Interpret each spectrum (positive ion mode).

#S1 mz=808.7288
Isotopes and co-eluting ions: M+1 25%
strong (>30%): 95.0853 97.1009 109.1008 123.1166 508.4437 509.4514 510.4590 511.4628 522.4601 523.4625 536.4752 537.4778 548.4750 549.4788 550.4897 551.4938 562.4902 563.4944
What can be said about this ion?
Ion formula probably C50H96NO6+. What was isolated is the M+2 isotope of that ion. It comes off at 1233 s. Collision energy 30.

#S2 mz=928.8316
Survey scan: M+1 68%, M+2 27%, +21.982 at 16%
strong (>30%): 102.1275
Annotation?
Ion formula probably C59H110NO6+. (p = 0.65). It comes off at 1233 s. Collision energy 30.

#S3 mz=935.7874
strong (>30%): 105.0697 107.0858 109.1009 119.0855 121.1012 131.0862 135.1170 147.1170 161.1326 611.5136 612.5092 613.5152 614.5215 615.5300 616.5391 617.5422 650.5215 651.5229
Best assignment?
Ion formula C60H104NO6+; adduct and structure open. What was isolated is the M+1 isotope of that ion. It comes off at 1233 s. Collision energy 30.

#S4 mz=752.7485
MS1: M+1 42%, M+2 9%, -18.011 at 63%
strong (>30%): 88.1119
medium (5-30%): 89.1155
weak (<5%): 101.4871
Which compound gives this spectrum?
Ion formula probably C48H98NO4+. (p = 0.65). It comes off at 1234 s. Collision energy 30.

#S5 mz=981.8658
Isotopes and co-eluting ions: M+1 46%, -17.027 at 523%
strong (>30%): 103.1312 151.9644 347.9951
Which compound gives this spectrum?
Ion formula probably C63H114NO6+. What was isolated is the M+1 isotope of that ion. It comes off at 1234 s. Collision energy 30.

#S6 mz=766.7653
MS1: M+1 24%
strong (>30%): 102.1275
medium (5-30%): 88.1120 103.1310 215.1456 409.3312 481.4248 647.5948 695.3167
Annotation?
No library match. No confident formula. Low-mass fragments fit 102.1275 C6H16N+, 88.1120 C5H14N+. It comes off at 1234 s. Collision energy 30.

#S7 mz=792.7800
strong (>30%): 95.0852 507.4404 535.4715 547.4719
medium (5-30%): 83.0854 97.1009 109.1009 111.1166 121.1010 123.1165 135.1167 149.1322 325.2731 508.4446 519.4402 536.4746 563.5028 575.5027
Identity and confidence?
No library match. No confident formula. Low-mass fragments fit 135.1167 C10H15+, 121.1010 C9H13+, 109.1009 C8H13+, 95.0852 C7H11+, 83.0854 C6H11+. The spectrum may be mixed. It comes off at 1234 s. Collision energy 30.

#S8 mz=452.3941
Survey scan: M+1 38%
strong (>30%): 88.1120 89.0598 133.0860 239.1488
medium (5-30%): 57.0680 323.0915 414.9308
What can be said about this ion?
Ion formula probably C24H54NO6+. Class: Organooxygen compounds. (p = 0.80). It comes off at 1234 s. Collision energy 30.

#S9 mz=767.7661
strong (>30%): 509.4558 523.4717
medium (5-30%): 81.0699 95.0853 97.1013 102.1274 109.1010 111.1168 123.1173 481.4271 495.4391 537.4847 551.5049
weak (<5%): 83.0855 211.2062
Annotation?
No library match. No confident formula. Low-mass fragments fit 111.1168 C8H15+, 109.1010 C8H13+, 102.1274 C6H16N+, 95.0853 C7H11+, 81.0699 C6H9+. The spectrum may be mixed. It comes off at 1234 s. Collision energy 30.

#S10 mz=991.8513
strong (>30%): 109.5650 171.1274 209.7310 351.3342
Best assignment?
Ion formula probably C64H112NO6+. What was isolated is the M+1 isotope of that ion. It comes off at 1234 s. Collision energy 30.

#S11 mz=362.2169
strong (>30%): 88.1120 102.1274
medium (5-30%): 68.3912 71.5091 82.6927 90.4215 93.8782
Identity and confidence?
Ion formula probably C17H32NO7+. A better scan would help confirm this. (p = 0.71). It comes off at 1234 s. Collision energy 30.

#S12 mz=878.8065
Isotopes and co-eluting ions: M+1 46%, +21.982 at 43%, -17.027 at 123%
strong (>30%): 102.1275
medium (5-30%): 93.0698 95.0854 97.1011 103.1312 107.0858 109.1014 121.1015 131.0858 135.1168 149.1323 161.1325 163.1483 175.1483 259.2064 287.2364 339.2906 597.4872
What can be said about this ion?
Ion formula probably C55H106NO6+. What was isolated is the M+2 isotope of that ion. (p = 0.78). It comes off at 1234 s. Collision energy 30.

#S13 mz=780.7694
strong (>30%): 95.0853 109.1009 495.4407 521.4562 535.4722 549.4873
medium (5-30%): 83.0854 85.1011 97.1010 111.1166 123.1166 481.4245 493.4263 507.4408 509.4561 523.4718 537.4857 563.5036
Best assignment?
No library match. No confident formula. Low-mass fragments fit 123.1166 C9H15+, 109.1009 C8H13+, 97.1010 C7H13+, 95.0853 C7H11+, 83.0854 C6H11+. The spectrum may be mixed. It comes off at 1234 s. Collision energy 30.

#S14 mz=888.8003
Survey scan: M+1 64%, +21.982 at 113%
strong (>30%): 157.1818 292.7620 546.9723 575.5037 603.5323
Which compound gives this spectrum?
Assigned ions: 603.5323 C39H71O4+, 575.5037 C37H67O4+. Ion formula probably C56H106NO6+. Class: Glycerolipids. (p = 0.89). It comes off at 1235 s. Collision energy 30.

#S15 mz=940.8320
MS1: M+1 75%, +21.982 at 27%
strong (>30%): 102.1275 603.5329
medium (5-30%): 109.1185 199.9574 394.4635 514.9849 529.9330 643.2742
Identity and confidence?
Ion formula probably C60H110NO6+. (p = 0.74). It comes off at 1235 s. Collision energy 30.

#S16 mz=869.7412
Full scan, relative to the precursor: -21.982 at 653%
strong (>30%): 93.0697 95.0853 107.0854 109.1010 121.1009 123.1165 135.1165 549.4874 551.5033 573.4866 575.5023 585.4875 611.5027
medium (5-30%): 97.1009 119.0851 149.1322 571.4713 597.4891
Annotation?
Ion formula probably C55H98NO6+. It comes off at 1235 s. Collision energy 30.

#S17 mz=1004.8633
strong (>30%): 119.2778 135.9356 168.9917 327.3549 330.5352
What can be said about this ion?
Ion formula probably C65H114NO6+. A better scan would help confirm this. Much of the strong signal is not assigned to this ion. It comes off at 1235 s. Collision energy 30.

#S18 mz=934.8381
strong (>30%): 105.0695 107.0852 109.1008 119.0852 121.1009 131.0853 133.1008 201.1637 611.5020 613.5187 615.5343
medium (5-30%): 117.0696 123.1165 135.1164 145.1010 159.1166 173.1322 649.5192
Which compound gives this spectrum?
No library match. No confident formula. Low-mass fragments fit 131.0853 C10H11+, 121.1009 C9H13+, 119.0852 C9H11+, 109.1008 C8H13+, 107.0852 C8H11+. It comes off at 1236 s. Collision energy 30.

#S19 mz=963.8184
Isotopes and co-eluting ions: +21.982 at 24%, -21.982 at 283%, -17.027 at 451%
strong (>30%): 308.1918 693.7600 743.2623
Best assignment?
Ion formula probably C62H108NO6+. What was isolated is the M+1 isotope of that ion. It comes off at 1236 s. Collision energy 30.

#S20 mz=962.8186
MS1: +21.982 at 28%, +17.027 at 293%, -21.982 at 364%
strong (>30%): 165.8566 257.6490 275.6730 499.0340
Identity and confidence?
Ion formula probably C62H108NO6+. A better scan would help confirm this. Much of the strong signal is not assigned to this ion. It comes off at 1236 s. Collision energy 30.

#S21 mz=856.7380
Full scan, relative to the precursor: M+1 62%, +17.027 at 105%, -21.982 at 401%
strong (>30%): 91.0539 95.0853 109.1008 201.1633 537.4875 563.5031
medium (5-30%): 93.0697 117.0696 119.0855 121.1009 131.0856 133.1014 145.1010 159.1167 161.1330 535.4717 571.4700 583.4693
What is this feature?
Ion formula probably C54H98NO6+. It comes off at 1236 s. Collision energy 30.

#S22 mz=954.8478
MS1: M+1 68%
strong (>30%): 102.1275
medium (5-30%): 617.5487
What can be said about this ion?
Ion formula C61H112NO6+; adduct and structure open. Class: Glycerolipids. (p = 0.91). It comes off at 1236 s. Collision energy 30.

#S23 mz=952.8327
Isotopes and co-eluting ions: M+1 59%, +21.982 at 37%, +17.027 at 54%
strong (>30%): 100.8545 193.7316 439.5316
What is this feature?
Ion formula probably C61H110NO6+. A better scan would help confirm this. Much of the strong signal is not assigned to this ion. It comes off at 1237 s. Collision energy 30.

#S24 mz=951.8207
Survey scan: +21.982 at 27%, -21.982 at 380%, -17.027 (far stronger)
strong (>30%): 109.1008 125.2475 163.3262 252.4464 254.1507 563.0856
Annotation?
Ion formula probably C61H108NO6+. What was isolated is the M+1 isotope of that ion. It comes off at 1237 s. Collision energy 30.

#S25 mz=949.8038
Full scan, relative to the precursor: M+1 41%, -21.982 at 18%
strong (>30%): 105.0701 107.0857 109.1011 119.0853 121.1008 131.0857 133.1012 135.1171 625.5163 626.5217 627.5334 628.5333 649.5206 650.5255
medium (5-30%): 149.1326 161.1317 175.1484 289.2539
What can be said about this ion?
Ion formula C61H106NO6+; adduct and structure open. Class: Glycerolipids. What was isolated is the M+1 isotope of that ion. (p = 0.97). It comes off at 1237 s. Collision energy 30.

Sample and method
Acquired on: Thermo Orbitrap ID-X Tribrid
Method: positive mode lipidomics, C18
Run type: pooled QC
Sample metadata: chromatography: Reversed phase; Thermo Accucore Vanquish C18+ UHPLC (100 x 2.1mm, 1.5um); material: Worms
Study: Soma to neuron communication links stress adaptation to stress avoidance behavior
